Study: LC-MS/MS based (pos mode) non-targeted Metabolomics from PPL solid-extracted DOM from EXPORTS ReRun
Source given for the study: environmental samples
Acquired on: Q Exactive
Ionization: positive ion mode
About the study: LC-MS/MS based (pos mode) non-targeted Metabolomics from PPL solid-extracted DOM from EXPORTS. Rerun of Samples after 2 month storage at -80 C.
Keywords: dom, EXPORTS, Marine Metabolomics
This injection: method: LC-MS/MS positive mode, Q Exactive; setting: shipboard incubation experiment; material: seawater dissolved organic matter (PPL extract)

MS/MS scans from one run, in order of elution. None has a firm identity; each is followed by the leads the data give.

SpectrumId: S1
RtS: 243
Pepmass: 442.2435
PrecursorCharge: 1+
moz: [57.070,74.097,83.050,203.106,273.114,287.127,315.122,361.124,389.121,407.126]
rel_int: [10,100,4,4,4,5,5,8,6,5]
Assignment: By mass alone: 74.097 C4H12N+, 57.070 C4H9+. Formula: undetermined. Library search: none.

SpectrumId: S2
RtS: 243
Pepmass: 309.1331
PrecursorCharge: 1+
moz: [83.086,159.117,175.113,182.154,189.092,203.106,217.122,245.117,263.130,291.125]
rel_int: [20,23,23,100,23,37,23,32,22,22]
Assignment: Likely formula C16H20O6 ([M+H]+, ion C16H21O6+). Estimated probability 0.90.
Assigned peaks: m/z 83.086 C6H11+ | m/z 159.117 C12H15+ | m/z 175.113 C12H15O+ | m/z 189.092 C12H13O2+ | m/z 203.106 C13H15O2+ | m/z 217.122 C14H17O2+ (C2H4O4 lost) | m/z 245.117 C15H17O3+ (CH2O2 + H2O lost)

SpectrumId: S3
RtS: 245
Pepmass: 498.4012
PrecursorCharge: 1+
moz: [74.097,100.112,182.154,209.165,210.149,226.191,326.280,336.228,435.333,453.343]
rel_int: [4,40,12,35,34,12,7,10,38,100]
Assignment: Neutral losses: C2H7N to 453.343. By mass alone: 100.112 C6H14N+. Formula: undetermined. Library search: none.

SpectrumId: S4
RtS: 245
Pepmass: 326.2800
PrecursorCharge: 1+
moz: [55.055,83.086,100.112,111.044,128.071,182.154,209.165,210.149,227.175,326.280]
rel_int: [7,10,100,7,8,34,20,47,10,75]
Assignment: Likely formula C18H35N3O2 ([M+H]+, ion C18H36N3O2+). Estimated probability 0.82.
Chance of each structure for C18H35N3O2 [M+H]+: C=CCCCCNC(=O)CCCCC(=O)NCCCCCCN (in silico), p=13% | not listed, p=87%
Assigned peaks: m/z 55.055 C4H7+ | m/z 83.086 C6H11+ | m/z 100.112 C6H14N+ | m/z 111.044 C6H7O2+ | m/z 128.071 C6H10NO2+ | m/z 182.154 C11H20NO+ | m/z 209.165 C12H21N2O+ | m/z 210.149 C12H20NO2+ | m/z 326.280 C18H36N3O2+ (precursor)

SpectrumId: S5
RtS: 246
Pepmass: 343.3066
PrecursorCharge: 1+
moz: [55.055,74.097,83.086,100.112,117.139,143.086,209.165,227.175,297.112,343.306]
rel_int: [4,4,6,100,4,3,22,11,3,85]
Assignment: Tentatively N,N'-bis(6-aminohexyl)hexanediamide, NCCCCCCNC(=O)CCCCC(=O)NCCCCCCN (C18H38N4O2, [M+H]+). A better scan would help confirm this. Estimated probability 0.53.
Chance of each structure for C18H38N4O2 [M+H]+: N,N'-bis(6-aminohexyl)hexanediamide, NCCCCCCNC(=O)CCCCC(=O)NCCCCCCN, p=53% | not listed, p=47%
Assigned peaks: m/z 55.055 C4H7+ | m/z 83.086 C6H11+ | m/z 100.112 C6H14N+ | m/z 227.175 C12H23N2O2+ | m/z 343.306 C18H39N4O2+ (precursor)

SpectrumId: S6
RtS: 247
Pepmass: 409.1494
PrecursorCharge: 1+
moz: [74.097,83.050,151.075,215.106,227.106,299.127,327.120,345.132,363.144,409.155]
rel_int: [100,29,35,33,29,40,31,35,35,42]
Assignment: Composition C20H25O9+; not identified further. A better scan would help confirm this. Estimated probability 0.95.
Assigned peaks: m/z 83.050 C5H7O+ | m/z 151.075 C9H11O2+ | m/z 363.144 C19H23O7+ (CH2O2 lost) | m/z 409.155 C20H25O9+ (precursor)

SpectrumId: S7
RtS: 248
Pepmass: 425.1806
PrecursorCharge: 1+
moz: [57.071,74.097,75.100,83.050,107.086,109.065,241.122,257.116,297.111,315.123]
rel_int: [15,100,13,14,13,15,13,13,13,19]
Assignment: Likely formula C21H28O9 ([M+H]+, ion C21H29O9+). A better scan would help confirm this. Estimated probability 0.83.
Assigned peaks: m/z 57.071 C4H9+ | m/z 83.050 C5H7O+ | m/z 107.086 C8H11+ | m/z 109.065 C7H9O+ | m/z 315.123 C18H19O5+

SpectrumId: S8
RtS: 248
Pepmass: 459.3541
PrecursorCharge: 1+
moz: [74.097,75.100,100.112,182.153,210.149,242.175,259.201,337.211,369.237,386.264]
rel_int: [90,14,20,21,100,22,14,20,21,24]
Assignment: By mass alone: 100.112 C6H14N+, 74.097 C4H12N+. Formula: undetermined. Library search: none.

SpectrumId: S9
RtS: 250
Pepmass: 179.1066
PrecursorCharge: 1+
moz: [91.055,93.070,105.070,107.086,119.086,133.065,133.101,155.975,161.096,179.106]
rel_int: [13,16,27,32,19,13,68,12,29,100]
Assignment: Likely formula C11H14O2 ([M+H]+, ion C11H15O2+). Estimated probability 0.76.
Chance of each structure: Loliolide, CC1(C)CC(O)CC2(C)OC(=O)C=C12 as [M+H-H2O]+, p=19% | 4a,7-dimethyl-6,8a-dihydro-5H-chromen-2-one, CC1=CC2OC(=O)C=CC2(C)CC1 as [M+H]+, p=4% | not listed, p=77%
Assigned peaks: m/z 91.055 C7H7+ (C4H8O2 lost) | m/z 93.070 C7H9+ (C4H6O2 lost) | m/z 105.070 C8H9+ (C3H6O2 lost) | m/z 107.086 C8H11+ (C3H4O2 lost) | m/z 119.086 C9H11+ (C2H4O2 lost) | m/z 133.065 C9H9O+ (C2H6O lost) | m/z 133.101 C10H13+ (CH2O2 lost) | m/z 161.096 C11H13O+ (H2O lost) | m/z 179.106 C11H15O2+ (precursor)

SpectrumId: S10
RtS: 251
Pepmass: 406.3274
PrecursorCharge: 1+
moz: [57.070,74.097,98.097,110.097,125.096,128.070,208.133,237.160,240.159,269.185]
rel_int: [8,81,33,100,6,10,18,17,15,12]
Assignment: Candidate ion formulas, none certain: C20H44N3O5+ (58% of fragment height). Under C20H44N3O5+: assigned ions: 208.133 C12H18NO2+, 128.070 C6H10NO2+, 125.096 C8H13O+, 110.097 C7H12N+, 98.097 C6H12N+, 74.097 C4H12N+, 57.070 C4H9+. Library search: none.

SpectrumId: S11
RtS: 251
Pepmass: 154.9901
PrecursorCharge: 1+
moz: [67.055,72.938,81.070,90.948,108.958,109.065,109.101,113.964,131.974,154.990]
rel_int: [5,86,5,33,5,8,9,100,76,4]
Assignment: Likely inorganic or metal-containing ion. Estimated probability 0.80.

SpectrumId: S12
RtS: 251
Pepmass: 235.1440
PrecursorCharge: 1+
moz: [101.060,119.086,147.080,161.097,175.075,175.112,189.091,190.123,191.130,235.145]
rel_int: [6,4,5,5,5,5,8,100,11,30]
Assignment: Likely formula C13H18N2O2 ([M+H]+, ion C13H19N2O2+). Estimated probability 0.87.
Assigned peaks: m/z 101.060 C5H9O2+ | m/z 119.086 C9H11+ | m/z 147.080 C10H11O+ (C3H8N2O lost) | m/z 161.097 C11H13O+ (C2H6N2O lost) | m/z 175.075 C11H11O2+ (C2H8N2 lost) | m/z 175.112 C12H15O+ (CH4N2O lost) | m/z 189.091 C12H13O2+ (CH6N2 lost) | m/z 190.123 C12H16NO+ (CH3NO lost) | m/z 235.145 C13H19N2O2+ (precursor)

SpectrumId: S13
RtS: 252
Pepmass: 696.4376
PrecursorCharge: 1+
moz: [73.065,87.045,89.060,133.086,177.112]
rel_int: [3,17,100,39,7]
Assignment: Likely HO-PEG15-OH, OCCOCCOCCOCCOCCOCCOCCOCCOCCOCCOCCOCCOCCOCCOCCO (C30H62O16, [M+NH4]+). Class: Organooxygen compounds. Estimated probability 0.89.
Chance of each structure for C30H62O16 [M+NH4]+: HO-PEG15-OH, OCCOCCOCCOCCOCCOCCOCCOCCOCCOCCOCCOCCOCCOCCOCCO, p=89% | not listed, p=11%
Assigned peaks: m/z 87.045 C4H7O2+ | m/z 89.060 C4H9O2+ (piece *CCOCCO) | m/z 133.086 C6H13O3+ (piece *CCOCCOCCO) | m/z 177.112 C8H17O4+ (piece *CCOCCOCCOCCO)

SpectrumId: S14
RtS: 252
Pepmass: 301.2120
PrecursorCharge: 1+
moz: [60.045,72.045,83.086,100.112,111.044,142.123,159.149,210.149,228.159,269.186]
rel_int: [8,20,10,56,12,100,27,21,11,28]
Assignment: Likely formula C15H28N2O4 ([M+H]+, ion C15H29N2O4+). Estimated probability 0.84.
Chance of each structure for C15H28N2O4 [M+H]+: CC(=O)NCCCCCCNC(=O)CCCCCC(=O)O (in silico), p=13% | not listed, p=87%
Assigned peaks: m/z 60.045 C2H6NO+ | m/z 72.045 C3H6NO+ | m/z 83.086 C6H11+ | m/z 100.112 C6H14N+ | m/z 111.044 C6H7O2+ | m/z 142.123 C8H16NO+ | m/z 159.149 C8H19N2O+ | m/z 210.149 C12H20NO2+ (C3H9NO2 lost) | m/z 228.159 C12H22NO3+ (C3H7NO lost) | m/z 269.186 C14H25N2O3+ (CH4O lost)

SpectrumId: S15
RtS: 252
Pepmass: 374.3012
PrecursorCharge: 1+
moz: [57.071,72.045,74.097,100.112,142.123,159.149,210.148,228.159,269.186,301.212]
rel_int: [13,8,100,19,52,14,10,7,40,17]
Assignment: By mass alone: 142.123 C8H16NO+, 100.112 C6H14N+, 74.097 C4H12N+, 72.045 C3H6NO+. Candidate ion formulas, none certain: C19H40N3O4+ (55% of fragment height). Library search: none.

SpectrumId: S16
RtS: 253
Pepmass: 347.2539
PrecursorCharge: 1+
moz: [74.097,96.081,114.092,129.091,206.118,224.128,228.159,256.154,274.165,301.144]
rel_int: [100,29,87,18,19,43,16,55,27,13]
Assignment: Likely formula C17H31NO5 ([M+NH4]+, ion C17H35N2O5+). Estimated probability 0.87.
Assigned peaks: m/z 74.097 C4H12N+ | m/z 96.081 C6H10N+ | m/z 114.092 C6H12NO+ | m/z 129.091 C7H13O2+ | m/z 228.159 C12H22NO3+ | m/z 274.165 C13H24NO5+ (C4H11N lost)

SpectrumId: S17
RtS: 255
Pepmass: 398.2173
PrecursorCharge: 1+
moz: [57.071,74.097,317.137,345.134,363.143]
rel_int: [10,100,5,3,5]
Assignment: Best ion formula, uncertain: C20H32NO7+. Estimated probability 0.61.
Assigned peaks: m/z 57.071 C4H9+ | m/z 74.097 C4H12N+

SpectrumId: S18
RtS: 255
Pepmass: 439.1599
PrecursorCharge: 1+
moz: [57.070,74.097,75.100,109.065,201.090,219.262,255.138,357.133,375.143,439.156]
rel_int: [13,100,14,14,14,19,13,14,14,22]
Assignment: Best ion formula, uncertain: C21H27O10+.

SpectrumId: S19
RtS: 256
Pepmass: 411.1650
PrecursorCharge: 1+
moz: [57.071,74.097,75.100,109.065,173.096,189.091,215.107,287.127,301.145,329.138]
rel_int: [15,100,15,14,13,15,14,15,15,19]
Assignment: Likely formula C20H26O9 ([M+H]+, ion C20H27O9+). Estimated probability 0.94.
Assigned peaks: m/z 57.071 C4H9+ | m/z 109.065 C7H9O+ | m/z 173.096 C12H13O+ | m/z 189.091 C12H13O2+ | m/z 215.107 C14H15O2+ | m/z 301.145 C18H21O4+

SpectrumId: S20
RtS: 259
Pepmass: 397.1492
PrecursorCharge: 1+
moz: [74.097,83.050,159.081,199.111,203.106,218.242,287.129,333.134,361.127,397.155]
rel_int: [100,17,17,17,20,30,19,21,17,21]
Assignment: Likely formula C19H24O9 ([M+H]+, ion C19H25O9+). Estimated probability 0.88.
Assigned peaks: m/z 83.050 C5H7O+ | m/z 159.081 C11H11O+ | m/z 203.106 C13H15O2+ | m/z 287.129 C17H19O4+ | m/z 333.134 C18H21O6+ (CH2O2 + H2O lost) | m/z 397.155 C19H25O9+ (precursor)

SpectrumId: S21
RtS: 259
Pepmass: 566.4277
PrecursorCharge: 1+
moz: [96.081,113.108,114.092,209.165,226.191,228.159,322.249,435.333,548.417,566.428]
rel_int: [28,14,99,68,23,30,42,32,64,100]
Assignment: Tentatively O=C1CCCCCNC(=O)CCCCCNC(=O)CCCCCNC(=O)CCCCCNC(=O)CCCCCN1 (C30H55N5O5, [M+H]+). Estimated probability 0.58.
Chance of each structure for C30H55N5O5 [M+H]+: O=C1CCCCCNC(=O)CCCCCNC(=O)CCCCCNC(=O)CCCCCNC(=O)CCCCCN1, p=58% | not listed, p=42%
Assigned peaks: m/z 96.081 C6H10N+ | m/z 113.108 C6H13N2+ | m/z 114.092 C6H12NO+ | m/z 209.165 C12H21N2O+ | m/z 226.191 C12H24N3O+ | m/z 228.159 C12H22NO3+ | m/z 322.249 C18H32N3O2+ | m/z 435.333 C24H43N4O3+ | m/z 548.417 C30H54N5O4+ (H2O lost) | m/z 566.428 C30H56N5O5+ (precursor)

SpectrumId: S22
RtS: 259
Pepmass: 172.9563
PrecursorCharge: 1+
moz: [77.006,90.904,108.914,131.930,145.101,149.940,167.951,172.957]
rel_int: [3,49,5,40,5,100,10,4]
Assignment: Likely inorganic or metal-containing ion. Estimated probability 0.80.

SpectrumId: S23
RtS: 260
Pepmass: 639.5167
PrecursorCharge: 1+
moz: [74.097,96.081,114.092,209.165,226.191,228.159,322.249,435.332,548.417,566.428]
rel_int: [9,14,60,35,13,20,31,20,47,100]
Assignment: By mass alone: 114.092 C6H12NO+, 96.081 C6H10N+, 74.097 C4H12N+. Formula: undetermined. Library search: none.

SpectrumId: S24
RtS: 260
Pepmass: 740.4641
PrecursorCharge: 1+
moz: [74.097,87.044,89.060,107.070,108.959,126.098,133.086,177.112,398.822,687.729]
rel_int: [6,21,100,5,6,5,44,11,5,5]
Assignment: Likely HO-PEG16-OH, OCCOCCOCCOCCOCCOCCOCCOCCOCCOCCOCCOCCOCCOCCOCCOCCO (C32H66O17, [M+NH4]+). Class: Organooxygen compounds. Estimated probability 0.83.
Chance of each structure for C32H66O17 [M+NH4]+: HO-PEG16-OH, OCCOCCOCCOCCOCCOCCOCCOCCOCCOCCOCCOCCOCCOCCOCCOCCO, p=83% | not listed, p=17%
Assigned peaks: m/z 87.044 C4H7O2+ | m/z 89.060 C4H9O2+ (piece *CCOCCO) | m/z 107.070 C4H11O3+ (piece *OCCOCCO) | m/z 133.086 C6H13O3+ (piece *CCOCCOCCO) | m/z 177.112 C8H17O4+ (piece *CCOCCOCCOCCO)

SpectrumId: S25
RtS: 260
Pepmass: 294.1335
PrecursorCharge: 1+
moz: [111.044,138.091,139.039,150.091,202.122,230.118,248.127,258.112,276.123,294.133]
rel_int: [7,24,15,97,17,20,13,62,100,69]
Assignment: Likely formula C15H19NO5 ([M+H]+, ion C15H20NO5+). Estimated probability 0.82.
Assigned peaks: m/z 111.044 C6H7O2+ | m/z 138.091 C8H12NO+ | m/z 139.039 C7H7O3+ | m/z 150.091 C9H12NO+ | m/z 230.118 C14H16NO2+ (CH2O2 + H2O lost) | m/z 258.112 C15H16NO3+ (2 H2O lost) | m/z 276.123 C15H18NO4+ (H2O lost) | m/z 294.133 C15H20NO5+ (precursor)

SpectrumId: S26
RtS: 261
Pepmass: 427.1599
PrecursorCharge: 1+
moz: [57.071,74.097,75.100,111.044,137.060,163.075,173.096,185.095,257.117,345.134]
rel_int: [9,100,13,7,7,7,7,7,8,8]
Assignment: Likely formula C20H26O10 ([M+H]+, ion C20H27O10+). Some main peaks are unassigned, so the spectrum may be mixed.

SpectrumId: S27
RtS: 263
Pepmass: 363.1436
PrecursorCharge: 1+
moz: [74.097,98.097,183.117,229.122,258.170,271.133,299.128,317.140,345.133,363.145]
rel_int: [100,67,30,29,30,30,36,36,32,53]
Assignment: Likely formula C19H22O7 ([M+H]+, ion C19H23O7+). Estimated probability 0.94.
Assigned peaks: m/z 183.117 C14H15+ | m/z 271.133 C17H19O3+ (C2H4O4 lost) | m/z 299.128 C18H19O4+ (CH2O2 + H2O lost) | m/z 317.140 C18H21O5+ (CH2O2 lost) | m/z 345.133 C19H21O6+ (H2O lost) | m/z 363.145 C19H23O7+ (precursor)

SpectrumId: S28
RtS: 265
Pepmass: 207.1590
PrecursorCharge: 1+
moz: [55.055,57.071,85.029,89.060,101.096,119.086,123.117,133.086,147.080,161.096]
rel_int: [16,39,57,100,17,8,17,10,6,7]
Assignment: [M+H]+ of C10H22O4; probably Triethylene glycol monobutyl ether, CCCCOCCOCCOCCO or a near isomer. Estimated probability 0.73.
Chance of each structure for C10H22O4 [M+H]+: Triethylene glycol monobutyl ether, CCCCOCCOCCOCCO, p=49% | not listed, p=51%
Assigned peaks: m/z 55.055 C4H7+ | m/z 57.071 C4H9+ | m/z 85.029 C4H5O2+ | m/z 89.060 C4H9O2+ | m/z 101.096 C6H13O+ | m/z 119.086 C9H11+ (CH12O4 lost) | m/z 123.117 C9H15+ (CH8O4 lost) | m/z 133.086 C6H13O3+ (C4H10O lost)

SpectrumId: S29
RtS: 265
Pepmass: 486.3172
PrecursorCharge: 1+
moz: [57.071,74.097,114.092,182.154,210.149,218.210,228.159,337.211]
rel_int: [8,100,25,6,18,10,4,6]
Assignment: Tentatively O=C(O)CCCCCNC(=O)CCCCCNC(=O)CCCCCNC(=O)CCCCC(=O)O (C24H43N3O7, [M+H]+). Class: Carboxylic acids and derivatives. Estimated probability 0.52.
Chance of each structure for C24H43N3O7 [M+H]+: O=C(O)CCCCCNC(=O)CCCCCNC(=O)CCCCCNC(=O)CCCCC(=O)O, p=52% | O=C(O)CCCCCNC(=O)CCCCC(=O)NCCCCCCNC(=O)CCCCC(=O)O (in silico), p=3% | not listed, p=45%
Assigned peaks: m/z 57.071 C4H9+ | m/z 74.097 C4H12N+ | m/z 114.092 C6H12NO+ | m/z 182.154 C11H20NO+ | m/z 210.149 C12H20NO2+ | m/z 228.159 C12H22NO3+

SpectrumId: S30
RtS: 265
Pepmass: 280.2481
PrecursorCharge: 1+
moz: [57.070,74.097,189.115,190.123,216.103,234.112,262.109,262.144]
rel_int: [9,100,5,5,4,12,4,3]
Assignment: By mass alone: 74.097 C4H12N+, 57.070 C4H9+. Formula: undetermined. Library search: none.

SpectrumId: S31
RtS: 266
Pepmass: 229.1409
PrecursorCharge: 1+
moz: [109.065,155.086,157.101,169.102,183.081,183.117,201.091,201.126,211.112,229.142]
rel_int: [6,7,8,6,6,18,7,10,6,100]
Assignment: Composition C10H22NaO4+; not identified further. Another ion of the same compound would help confirm this.

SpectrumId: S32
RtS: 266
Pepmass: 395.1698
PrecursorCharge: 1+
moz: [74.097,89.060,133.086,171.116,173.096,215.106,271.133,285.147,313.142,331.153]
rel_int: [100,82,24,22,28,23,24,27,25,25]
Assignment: Likely formula C20H26O8 ([M+H]+, ion C20H27O8+). Estimated probability 0.94.
Assigned peaks: m/z 89.060 C4H9O2+ | m/z 133.086 C6H13O3+ | m/z 171.116 C13H15+ | m/z 173.096 C12H13O+ | m/z 215.106 C14H15O2+ | m/z 271.133 C17H19O3+

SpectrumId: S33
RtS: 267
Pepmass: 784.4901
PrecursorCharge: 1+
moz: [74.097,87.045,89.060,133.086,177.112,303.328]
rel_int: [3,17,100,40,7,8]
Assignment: Likely HO-PEG17-OH, OCCOCCOCCOCCOCCOCCOCCOCCOCCOCCOCCOCCOCCOCCOCCOCCOCCO (C34H70O18, [M+NH4]+). Class: Organooxygen compounds. Estimated probability 0.86.
Chance of each structure for C34H70O18 [M+NH4]+: HO-PEG17-OH, OCCOCCOCCOCCOCCOCCOCCOCCOCCOCCOCCOCCOCCOCCOCCOCCOCCO, p=86% | not listed, p=14%
Assigned peaks: m/z 87.045 C4H7O2+ | m/z 89.060 C4H9O2+ (piece *CCOCCO) | m/z 133.086 C6H13O3+ (piece *CCOCCOCCO) | m/z 177.112 C8H17O4+ (piece *CCOCCOCCOCCO)

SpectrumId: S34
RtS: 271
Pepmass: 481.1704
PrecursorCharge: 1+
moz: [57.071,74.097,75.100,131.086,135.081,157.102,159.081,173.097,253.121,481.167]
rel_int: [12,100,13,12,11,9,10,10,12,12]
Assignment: By mass alone: 157.102 C12H13+, 135.081 C9H11O+, 131.086 C10H11+, 74.097 C4H12N+. Formula: undetermined. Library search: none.
